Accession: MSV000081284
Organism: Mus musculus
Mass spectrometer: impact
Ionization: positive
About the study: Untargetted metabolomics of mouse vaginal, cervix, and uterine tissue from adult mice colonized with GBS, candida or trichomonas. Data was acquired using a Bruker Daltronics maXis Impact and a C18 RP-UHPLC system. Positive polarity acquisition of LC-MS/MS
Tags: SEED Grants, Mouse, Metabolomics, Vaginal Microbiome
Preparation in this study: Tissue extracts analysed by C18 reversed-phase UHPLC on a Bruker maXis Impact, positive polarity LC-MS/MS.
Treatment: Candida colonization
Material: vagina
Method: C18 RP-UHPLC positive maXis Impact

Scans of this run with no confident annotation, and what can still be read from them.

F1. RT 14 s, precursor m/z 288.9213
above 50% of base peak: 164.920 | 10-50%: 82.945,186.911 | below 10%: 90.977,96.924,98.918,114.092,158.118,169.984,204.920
Likely inorganic or metal-containing ion. A better scan would help confirm this.

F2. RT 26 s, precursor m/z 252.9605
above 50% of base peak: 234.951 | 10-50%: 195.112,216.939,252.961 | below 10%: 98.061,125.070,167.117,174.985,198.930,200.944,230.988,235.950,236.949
Likely inorganic or metal-containing ion.

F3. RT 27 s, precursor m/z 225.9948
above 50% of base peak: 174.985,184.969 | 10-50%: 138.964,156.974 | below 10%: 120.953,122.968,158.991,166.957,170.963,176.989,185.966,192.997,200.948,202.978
Likely inorganic or metal-containing ion.

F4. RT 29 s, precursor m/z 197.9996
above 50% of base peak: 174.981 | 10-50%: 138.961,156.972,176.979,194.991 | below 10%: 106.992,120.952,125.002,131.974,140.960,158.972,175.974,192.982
Likely inorganic or metal-containing ion.

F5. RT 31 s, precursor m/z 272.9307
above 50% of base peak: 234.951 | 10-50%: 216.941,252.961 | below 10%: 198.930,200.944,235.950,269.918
Likely inorganic or metal-containing ion.

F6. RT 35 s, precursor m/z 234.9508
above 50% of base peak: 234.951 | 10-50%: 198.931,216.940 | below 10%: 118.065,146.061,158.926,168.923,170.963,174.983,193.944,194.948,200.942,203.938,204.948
Best ion formula, uncertain: C4H4N4O2PS2+. A better scan would help confirm this.

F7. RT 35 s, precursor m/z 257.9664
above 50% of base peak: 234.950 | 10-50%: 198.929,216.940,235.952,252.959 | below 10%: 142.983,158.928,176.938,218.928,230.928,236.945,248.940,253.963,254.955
Likely inorganic or metal-containing ion.

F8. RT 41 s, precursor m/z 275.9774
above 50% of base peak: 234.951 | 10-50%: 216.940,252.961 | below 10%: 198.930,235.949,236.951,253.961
Likely inorganic or metal-containing ion.

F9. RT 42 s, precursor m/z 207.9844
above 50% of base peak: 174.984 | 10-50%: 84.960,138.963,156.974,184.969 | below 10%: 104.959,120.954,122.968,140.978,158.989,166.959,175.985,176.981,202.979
Likely inorganic or metal-containing ion.

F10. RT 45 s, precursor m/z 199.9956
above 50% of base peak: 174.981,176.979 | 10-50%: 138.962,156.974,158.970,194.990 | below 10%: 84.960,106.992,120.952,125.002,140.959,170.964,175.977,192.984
Likely inorganic or metal-containing ion.

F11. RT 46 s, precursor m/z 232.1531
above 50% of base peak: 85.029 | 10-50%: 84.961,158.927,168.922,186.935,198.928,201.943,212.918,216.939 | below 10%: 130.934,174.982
Composition C11H22NO4+; not identified further. Some main peaks are unassigned, so the spectrum may be mixed.

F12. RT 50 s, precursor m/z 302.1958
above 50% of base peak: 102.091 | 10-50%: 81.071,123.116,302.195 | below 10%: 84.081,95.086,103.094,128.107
[M+H]+ of C15H27NO5; best candidate, uncertain: CC1(C)CC(OC(=O)CCC(=O)O)CC(C)(C)N1CCO.
Possible structures for C15H27NO5 [M+H]+ (probability): CC1(C)CC(OC(=O)CCC(=O)O)CC(C)(C)N1CCO 0.66; CC1(C)CC(O)CC(C)(C)N1CCOC(=O)CCC(=O)O 0.05; CCON1C(C)(C)CC(OC(=O)CCC(=O)O)CC1(C)C 0.04; CC(O)N1C(C)(C)CC(OC(=O)CCC(=O)O)CC1(C)C 0.03; something else 0.22
Peak assignments: 302.195 = C15H28NO5+ (precursor); 128.107 = C7H14NO+ (C8H14O4 lost); 123.116 = C9H15+ (C6H13NO5 lost); 102.091 = C5H12NO+; 84.081 = C5H10N+; 81.071 = C6H9+

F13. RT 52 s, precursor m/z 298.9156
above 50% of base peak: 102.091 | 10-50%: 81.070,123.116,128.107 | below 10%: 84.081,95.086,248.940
By mass alone: 84.081 C5H10N+, 81.070 C6H9+. Formula: undetermined. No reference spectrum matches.

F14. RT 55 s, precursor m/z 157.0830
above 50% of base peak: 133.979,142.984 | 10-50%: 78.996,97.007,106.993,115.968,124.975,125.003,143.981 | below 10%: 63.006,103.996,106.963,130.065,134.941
Best ion formula, uncertain: C6H14NaO3+. The call may need more than this one scan. Some main peaks are unassigned, so the spectrum may be mixed.

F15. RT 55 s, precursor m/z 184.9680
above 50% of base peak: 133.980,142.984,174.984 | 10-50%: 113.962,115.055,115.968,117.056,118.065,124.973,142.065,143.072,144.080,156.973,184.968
Likely inorganic or metal-containing ion. A better scan would help confirm this.

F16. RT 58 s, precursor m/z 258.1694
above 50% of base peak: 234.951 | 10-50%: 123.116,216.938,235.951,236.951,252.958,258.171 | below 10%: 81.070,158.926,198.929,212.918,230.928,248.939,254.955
Best ion formula, uncertain: C13H24NO4+. The call may need more than this one scan. Some main peaks are unassigned, so the spectrum may be mixed.

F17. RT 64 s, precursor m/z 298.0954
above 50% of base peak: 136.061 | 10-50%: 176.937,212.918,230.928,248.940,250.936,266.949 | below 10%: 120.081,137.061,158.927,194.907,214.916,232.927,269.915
Composition C11H16N5O3S+; not identified further. A better scan would help confirm this. Some main peaks are unassigned, so the spectrum may be mixed.

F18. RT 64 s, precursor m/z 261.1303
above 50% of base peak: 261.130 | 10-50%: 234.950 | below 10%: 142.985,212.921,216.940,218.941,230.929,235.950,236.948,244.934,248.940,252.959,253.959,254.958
Likely inorganic or metal-containing ion.

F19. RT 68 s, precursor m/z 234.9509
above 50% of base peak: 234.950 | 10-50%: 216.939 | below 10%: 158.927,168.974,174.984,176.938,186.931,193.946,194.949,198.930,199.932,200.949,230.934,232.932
Likely inorganic or metal-containing ion.

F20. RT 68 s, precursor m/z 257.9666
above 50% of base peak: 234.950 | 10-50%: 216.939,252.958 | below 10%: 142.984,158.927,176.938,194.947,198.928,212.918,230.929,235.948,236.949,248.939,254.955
Likely inorganic or metal-containing ion.

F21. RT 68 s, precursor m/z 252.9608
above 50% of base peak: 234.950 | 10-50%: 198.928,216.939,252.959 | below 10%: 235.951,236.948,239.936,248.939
Likely inorganic or metal-containing ion.

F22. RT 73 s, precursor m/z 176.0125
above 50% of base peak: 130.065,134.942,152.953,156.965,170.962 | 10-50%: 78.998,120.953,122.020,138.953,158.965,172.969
Likely inorganic or metal-containing ion.

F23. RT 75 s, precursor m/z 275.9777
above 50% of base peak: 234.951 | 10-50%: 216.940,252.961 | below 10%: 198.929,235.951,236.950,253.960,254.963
Likely inorganic or metal-containing ion.

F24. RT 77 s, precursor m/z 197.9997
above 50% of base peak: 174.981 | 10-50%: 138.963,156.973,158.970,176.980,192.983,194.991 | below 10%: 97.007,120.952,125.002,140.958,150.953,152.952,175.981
Likely inorganic or metal-containing ion.

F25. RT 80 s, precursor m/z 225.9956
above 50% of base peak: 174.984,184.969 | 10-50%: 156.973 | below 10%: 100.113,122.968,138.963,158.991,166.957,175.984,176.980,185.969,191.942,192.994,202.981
Likely inorganic or metal-containing ion.

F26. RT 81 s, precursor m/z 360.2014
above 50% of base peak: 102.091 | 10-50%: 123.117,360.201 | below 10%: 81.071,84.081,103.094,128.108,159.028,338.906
C17H30NO7+; most likely C17H29NO7 as [M+H]+. No structure assigned.
Possible structures for C17H29NO7 [M+H]+ (probability): CC1(C)CC(OC(=O)CC(CC(=O)O)C(=O)O)CC(C)(C)N1CCO (in silico) 0.13; something else 0.87
Peak assignments: 360.201 = C17H30NO7+ (precursor); 159.028 = C6H7O5+; 128.108 = C7H14NO+; 123.117 = C9H15+; 102.091 = C5H12NO+; 84.081 = C5H10N+; 81.071 = C6H9+

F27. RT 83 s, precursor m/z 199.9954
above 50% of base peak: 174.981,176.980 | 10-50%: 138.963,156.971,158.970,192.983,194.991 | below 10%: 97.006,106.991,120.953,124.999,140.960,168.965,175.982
Likely inorganic or metal-containing ion.

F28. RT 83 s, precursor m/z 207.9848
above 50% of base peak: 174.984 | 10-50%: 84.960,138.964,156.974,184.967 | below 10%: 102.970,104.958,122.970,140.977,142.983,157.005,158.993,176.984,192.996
Likely inorganic or metal-containing ion.

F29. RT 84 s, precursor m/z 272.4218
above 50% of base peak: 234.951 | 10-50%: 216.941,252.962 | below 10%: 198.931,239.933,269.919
Likely inorganic or metal-containing ion.
